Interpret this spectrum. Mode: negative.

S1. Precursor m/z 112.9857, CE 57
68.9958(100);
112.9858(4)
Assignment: Likely formula C2HF3O2 ([M-H]-, ion C2F3O2-). Retention 6.1 min.
Ranked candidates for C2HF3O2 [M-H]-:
- 0.32 Trifluoroacetic acid, O=C(O)C(F)(F)F
- 0.06 2,2-difluoro-2-hydroxyacetyl fluoride, O=C(F)C(O)(F)F
- 0.62 none of these
Peaks:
- 68.9958: CF3- (CO2 lost)
- 112.9858: C2F3O2- precursor

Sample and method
Organism listed for the study: Eggerthella lenta
MS platform: Thermo Q Exactive HF hybrid Orbitrap
Sample: time point: TP4; material: Bacterial culture supernatant; arg group: HR; chromatography: HILIC; ACQUITY UPLC BEH Amide (150 x 2.1mm,1.7um); time: 56
Project: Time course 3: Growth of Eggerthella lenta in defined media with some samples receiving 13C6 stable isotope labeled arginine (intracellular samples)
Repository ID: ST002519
